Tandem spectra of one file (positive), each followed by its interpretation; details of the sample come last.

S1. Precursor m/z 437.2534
377.1972 [999][C22H25N4O2+ (loss of C3H8O)] 295.1950 [560][C20H25NO+•] 336.2202 [72] 355.2153 [60]
Assignment: Ion formula probably C25H33N4O3+. Estimated probability 0.62. It comes off at 2.2 min.

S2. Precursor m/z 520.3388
520.3401 [999][precursor] 184.0738 [481][C5H15NO4P+] 502.3243 [103] 503.3058 [36] 124.9995 [24][C2H6O4P+] 337.2603 [15]
Assignment: C26H51NO7P+; most likely C26H50NO7P as [M+H]+. No structure assigned. Class: Glycerophospholipids. Estimated probability 0.95. It comes off at 1.3 min.

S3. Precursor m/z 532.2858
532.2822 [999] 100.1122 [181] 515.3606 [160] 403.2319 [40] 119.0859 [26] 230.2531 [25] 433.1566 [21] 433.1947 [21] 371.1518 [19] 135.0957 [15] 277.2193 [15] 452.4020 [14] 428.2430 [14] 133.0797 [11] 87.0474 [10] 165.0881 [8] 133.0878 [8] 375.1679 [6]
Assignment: Low-mass fragments fit 119.0859 C9H11+, 100.1122 C6H14N+. No confident formula. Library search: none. It comes off at 0.9 min.

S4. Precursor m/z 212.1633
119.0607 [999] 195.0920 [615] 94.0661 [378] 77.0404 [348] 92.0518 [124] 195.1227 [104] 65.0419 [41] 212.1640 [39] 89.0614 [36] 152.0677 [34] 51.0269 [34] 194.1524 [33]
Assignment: Ion formula probably C12H22NO2+. This ion alone may not settle the call. It comes off at 0.4 min.

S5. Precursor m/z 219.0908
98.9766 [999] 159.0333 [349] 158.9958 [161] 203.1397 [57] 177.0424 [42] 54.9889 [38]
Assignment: Likely metal adduct ion. Estimated probability 0.71. It comes off at 0.9 min.

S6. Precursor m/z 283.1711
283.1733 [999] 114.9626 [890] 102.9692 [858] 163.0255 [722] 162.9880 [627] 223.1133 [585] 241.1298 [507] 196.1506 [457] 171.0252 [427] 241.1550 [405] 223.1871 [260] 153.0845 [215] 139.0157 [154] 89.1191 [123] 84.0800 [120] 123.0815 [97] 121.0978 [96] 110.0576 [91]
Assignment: Low-mass fragments fit 123.0815 C8H11O+. No confident formula. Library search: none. It comes off at 0.9 min.

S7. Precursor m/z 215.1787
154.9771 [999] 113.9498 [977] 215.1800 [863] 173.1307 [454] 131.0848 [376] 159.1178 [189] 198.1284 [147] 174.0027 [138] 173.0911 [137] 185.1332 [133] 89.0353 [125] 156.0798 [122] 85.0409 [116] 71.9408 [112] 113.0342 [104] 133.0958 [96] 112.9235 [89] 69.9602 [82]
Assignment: Ion formula probably C16H23+. The call may need more than this one scan. Some main peaks are unassigned, so the spectrum may be mixed. It comes off at 2.7 min.

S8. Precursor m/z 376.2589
376.2592 [999][precursor] 302.1864 [201][C17H24N3O2+ (loss of C4H10O)] 293.1867 [114][C16H25N2O3+ (loss of C5H9N)] 292.2017 [110][C16H26N3O2+ (loss of C5H8O)] 209.1282 [78][C11H17N2O2+] 275.1756 [75][C16H23N2O2+] 218.1283 [35][C12H16N3O+] 358.2484 [32][C21H32N3O2+ (loss of H2O)] 57.0731 [23] 219.1120 [20][C12H15N2O2+] 208.1446 [13][C11H18N3O+] 191.1177 [13][C11H15N2O+] 126.0555 [12][C6H8NO2+] 125.0712 [11][C6H9N2O+] 210.1122 [10][C11H16NO3+] 343.2237 [7] 260.1530 [7] 274.1913 [6]
Assignment: Tentatively CC(C)(C)C(=O)Nc1cc(NC(=O)C(C)(C)C)cc(NC(=O)C(C)(C)C)c1 (C21H33N3O3, [M+H]+). Class: Benzene and substituted derivatives. Estimated probability 0.70. It comes off at 0.6 min.
Candidates for C21H33N3O3 [M+H]+, with the chance of each: CC(C)(C)C(=O)Nc1cc(NC(=O)C(C)(C)C)cc(NC(=O)C(C)(C)C)c1: 70%; not listed: 30%

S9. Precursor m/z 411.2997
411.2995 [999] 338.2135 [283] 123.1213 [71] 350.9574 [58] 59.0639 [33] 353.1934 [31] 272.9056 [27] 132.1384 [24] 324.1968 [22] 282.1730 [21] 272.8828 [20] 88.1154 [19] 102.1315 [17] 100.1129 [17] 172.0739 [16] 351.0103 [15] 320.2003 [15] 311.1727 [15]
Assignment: Low-mass fragments fit 132.1384 C7H18NO+, 100.1129 C6H14N+. No confident formula. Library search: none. It comes off at 1.0 min.

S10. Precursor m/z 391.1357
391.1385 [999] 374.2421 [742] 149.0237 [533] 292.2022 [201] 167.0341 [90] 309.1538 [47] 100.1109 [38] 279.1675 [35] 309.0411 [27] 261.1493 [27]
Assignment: Ion formula probably C20H23O8+. The call may need more than this one scan. It comes off at 0.4 min.

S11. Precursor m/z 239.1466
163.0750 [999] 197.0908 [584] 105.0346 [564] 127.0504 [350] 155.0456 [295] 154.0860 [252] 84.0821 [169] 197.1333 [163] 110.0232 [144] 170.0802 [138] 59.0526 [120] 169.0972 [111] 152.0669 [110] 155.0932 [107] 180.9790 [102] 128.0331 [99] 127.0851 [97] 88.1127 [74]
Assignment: Low-mass fragments fit 88.1127 C5H14N+. No confident formula. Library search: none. It comes off at 3.5 min.

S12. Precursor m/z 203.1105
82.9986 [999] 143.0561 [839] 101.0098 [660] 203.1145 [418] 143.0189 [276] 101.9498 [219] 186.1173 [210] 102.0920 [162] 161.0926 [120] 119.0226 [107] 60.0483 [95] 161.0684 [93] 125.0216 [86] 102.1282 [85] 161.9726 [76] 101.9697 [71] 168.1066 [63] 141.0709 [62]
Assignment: No confident formula. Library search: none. It comes off at 2.4 min.

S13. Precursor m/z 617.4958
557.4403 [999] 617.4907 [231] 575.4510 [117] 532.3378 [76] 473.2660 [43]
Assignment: Neutral losses: C3H6 to 575.4510. Candidate ion formulas, none certain: C35H69O8+ (52% of fragment height). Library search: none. It comes off at 2.2 min.

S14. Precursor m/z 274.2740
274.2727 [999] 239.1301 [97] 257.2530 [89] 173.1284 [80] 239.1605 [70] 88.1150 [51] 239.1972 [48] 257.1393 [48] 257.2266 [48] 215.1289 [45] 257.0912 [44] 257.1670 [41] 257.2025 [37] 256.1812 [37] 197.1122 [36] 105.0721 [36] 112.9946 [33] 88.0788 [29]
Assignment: Ion formula probably C16H36NO2+. It comes off at 2.1 min.

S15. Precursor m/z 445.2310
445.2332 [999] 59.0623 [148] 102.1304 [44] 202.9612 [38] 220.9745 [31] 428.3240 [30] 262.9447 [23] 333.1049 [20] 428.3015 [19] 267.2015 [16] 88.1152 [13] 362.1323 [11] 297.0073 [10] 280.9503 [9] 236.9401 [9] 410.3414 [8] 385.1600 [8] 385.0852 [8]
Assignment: Composition C24H33N2O6+; not identified further. This ion alone may not settle the call. It comes off at 0.9 min.

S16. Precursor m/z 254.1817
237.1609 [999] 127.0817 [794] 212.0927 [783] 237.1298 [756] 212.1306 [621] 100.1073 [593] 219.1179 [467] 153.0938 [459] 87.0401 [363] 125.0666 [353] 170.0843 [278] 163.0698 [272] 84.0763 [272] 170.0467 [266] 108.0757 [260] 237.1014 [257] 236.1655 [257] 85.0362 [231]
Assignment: No confident formula. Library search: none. It comes off at 0.3 min.

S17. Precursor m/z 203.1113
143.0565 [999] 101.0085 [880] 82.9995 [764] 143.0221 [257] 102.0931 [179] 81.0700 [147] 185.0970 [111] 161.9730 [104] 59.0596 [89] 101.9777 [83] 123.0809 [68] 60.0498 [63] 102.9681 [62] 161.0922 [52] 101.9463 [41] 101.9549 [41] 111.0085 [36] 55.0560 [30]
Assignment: Low-mass fragments fit 81.0700 C6H9+, 59.0596 C2H7N2+. No confident formula. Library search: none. It comes off at 1.5 min.

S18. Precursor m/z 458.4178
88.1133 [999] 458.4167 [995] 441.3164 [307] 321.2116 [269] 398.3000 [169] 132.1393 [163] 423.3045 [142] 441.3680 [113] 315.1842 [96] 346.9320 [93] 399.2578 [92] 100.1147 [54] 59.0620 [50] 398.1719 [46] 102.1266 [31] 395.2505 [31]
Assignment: Low-mass fragments fit 132.1393 C7H18NO+, 88.1133 C5H14N+. No confident formula. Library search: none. It comes off at 2.9 min.

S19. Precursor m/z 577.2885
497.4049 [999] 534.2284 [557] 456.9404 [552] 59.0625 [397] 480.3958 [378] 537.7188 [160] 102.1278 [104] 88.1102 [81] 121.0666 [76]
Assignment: Ion formula probably C29H47NaO8P+. This ion alone may not settle the call. It comes off at 1.2 min.

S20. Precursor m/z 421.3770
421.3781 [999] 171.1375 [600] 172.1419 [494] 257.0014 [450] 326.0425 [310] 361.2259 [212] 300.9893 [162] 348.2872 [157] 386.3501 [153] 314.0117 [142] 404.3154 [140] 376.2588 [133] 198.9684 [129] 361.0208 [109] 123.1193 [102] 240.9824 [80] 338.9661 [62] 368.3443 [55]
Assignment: No confident formula. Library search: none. It comes off at 2.3 min.

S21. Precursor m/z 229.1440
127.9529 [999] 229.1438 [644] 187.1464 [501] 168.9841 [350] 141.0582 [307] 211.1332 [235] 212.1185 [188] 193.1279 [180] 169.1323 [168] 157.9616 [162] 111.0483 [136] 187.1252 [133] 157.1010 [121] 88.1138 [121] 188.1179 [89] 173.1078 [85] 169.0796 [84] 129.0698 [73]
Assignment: Neutral losses: NH3 to 212.1185. Low-mass fragments fit 157.1010 C12H13+. No confident formula. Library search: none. It comes off at 2.6 min.

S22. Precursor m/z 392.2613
149.0234 [999][C8H5O3+] 150.0265 [508] 167.0336 [122][C8H7O4+] 280.1623 [77] 168.0370 [66] 279.1589 [39] 71.0878 [31]
Assignment: Ion formula probably C19H38NO7+. The call may need more than this one scan. Estimated probability 0.62. It comes off at 3.7 min.

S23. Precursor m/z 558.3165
417.2994 [999][C26H41O4+] 558.3202 [683][precursor] 540.3190 [306] 444.9693 [107] 104.1081 [82][C5H14NO+] 432.9321 [77] 541.4341 [77] 473.2661 [54][C24H42O7P+ (loss of C4H7NO)] 358.3160 [52] 540.2968 [48] 133.0895 [40] 540.8284 [38] 475.0318 [36]
Assignment: Ion formula probably C28H49NO8P+. Estimated probability 0.64. It comes off at 2.0 min.

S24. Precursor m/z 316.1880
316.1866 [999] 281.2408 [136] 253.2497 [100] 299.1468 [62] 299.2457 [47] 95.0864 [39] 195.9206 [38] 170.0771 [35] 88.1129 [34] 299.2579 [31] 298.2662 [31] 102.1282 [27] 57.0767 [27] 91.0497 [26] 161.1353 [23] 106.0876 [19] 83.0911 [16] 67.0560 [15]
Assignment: Low-mass fragments fit 102.1282 C6H16N+, 95.0864 C7H11+, 88.1129 C5H14N+. No confident formula. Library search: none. It comes off at 3.1 min.

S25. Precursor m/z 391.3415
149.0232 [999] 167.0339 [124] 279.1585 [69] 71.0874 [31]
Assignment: Ion formula probably C22H47O5+. This ion alone may not settle the call. It comes off at 2.7 min.

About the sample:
Sample metadata: run type: pooled QC
Project: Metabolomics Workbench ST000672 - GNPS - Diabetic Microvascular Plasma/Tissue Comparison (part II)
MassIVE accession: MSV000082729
